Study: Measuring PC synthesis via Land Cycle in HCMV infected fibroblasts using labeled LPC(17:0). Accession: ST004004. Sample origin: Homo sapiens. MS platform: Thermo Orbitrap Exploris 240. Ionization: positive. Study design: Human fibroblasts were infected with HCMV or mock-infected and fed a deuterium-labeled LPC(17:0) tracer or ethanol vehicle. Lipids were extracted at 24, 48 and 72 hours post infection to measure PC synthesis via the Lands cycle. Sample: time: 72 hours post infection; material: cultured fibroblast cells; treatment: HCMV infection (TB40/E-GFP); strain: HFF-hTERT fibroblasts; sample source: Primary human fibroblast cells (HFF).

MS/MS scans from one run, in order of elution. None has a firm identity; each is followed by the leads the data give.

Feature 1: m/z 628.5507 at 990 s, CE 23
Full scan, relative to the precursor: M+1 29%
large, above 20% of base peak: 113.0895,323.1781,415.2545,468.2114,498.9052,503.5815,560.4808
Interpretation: Tentative composition C37H74NO6+. Much of the strong signal is not assigned to this ion.

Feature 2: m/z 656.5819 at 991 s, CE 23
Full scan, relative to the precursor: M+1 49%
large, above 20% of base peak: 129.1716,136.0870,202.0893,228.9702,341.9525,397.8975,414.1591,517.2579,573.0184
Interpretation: Tentative composition C39H78NO6+. This scan alone may not settle the call. Much of the strong signal is not assigned to this ion.

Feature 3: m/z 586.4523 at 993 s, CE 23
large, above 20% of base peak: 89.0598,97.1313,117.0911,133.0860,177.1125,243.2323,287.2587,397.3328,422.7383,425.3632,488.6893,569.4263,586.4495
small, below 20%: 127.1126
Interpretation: Tentatively CCCCCCCCCCCOCCOCCOCCOCCOCCOCCOCCOCCOCCO or a related isomer (C29H60O10, [M+NH4]+). The spectrum may be mixed.
Fragment ions: 586.4495: C29H64NO10+ precursor; 569.4263: C29H61O10+ (NH3 lost); 425.3632: C26H49O4+; 287.2587: C17H35O3+; 243.2323: C15H31O2+; 177.1125: C8H17O4+; 133.0860: C6H13O3+; 127.1126: C8H15O+; 117.0911: C6H13O2+; 89.0598: C4H9O2+
Structure candidates for C29H60O10 [M+NH4]+, most likely first: CCCCCCCCCCCOCCOCCOCCOCCOCCOCCOCCOCCOCCO, p=28%; other, p=72%

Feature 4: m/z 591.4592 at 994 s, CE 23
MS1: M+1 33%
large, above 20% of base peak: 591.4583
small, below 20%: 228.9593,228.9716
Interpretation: Tentative composition C34H64NaO6+. This scan alone may not settle the call.

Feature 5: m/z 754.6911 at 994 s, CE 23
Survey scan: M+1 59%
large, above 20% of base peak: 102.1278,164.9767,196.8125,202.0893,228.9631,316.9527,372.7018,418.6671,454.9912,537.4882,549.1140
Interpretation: Tentative composition C46H92NO6+. Much of the strong signal is not assigned to this ion.

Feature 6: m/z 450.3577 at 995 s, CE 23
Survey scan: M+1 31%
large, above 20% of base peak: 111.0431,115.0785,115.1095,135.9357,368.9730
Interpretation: Tentative composition C27H48NO4+. This scan alone may not settle the call. Much of the strong signal is not assigned to this ion.

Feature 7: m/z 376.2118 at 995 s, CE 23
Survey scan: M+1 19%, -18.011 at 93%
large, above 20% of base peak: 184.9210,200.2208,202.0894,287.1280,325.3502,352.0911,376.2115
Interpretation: Tentative composition C21H30NO5+. This scan alone may not settle the call. Much of the strong signal is not assigned to this ion.

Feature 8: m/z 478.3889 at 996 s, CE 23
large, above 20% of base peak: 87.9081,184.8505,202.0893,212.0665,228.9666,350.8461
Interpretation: Tentative composition C29H52NO4+. This scan alone may not settle the call. Much of the strong signal is not assigned to this ion. The spectrum may be mixed.

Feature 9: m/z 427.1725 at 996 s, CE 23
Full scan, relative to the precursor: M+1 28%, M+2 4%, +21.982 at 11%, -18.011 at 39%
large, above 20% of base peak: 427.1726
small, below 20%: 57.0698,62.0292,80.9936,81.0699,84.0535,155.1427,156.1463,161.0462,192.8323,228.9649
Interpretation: Tentative composition C22H28NaO7+. This ion alone may not settle the call.

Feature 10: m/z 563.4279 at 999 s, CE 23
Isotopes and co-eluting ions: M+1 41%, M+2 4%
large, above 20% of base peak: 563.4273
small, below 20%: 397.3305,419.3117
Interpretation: Tentative composition C32H60NaO6+.
Fragment ions: 563.4273: C32H60NaO6+ precursor; 397.3305: C24H45O4+

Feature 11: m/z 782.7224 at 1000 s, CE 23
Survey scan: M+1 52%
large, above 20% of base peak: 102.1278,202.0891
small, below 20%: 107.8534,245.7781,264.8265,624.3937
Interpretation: Tentative composition C48H96NO6+.

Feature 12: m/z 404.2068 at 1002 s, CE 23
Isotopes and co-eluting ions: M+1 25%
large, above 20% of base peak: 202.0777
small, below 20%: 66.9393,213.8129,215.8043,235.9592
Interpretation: Tentative composition C22H30NO6+. This ion alone may not settle the call.
Fragment ions: 202.0777: C16H10+•

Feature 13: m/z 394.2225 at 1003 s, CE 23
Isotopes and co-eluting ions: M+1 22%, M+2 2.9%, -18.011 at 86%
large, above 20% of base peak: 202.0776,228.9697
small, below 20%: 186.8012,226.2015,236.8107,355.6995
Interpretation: Tentative composition C21H32NO6+. This scan alone may not settle the call.
Fragment ions: 202.0776: C16H10+•

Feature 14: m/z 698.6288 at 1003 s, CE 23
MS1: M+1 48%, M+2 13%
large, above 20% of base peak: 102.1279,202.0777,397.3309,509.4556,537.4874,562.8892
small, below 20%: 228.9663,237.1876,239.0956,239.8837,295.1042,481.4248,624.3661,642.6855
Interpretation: Composition C42H84NO6+; not identified further.

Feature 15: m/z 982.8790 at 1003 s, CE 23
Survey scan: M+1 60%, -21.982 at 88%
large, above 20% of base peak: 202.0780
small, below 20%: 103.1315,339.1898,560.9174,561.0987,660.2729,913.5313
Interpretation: Likely formula C63H112O6 ([M+NH4]+, ion C63H116NO6+). Much of the strong signal is not assigned to this ion.
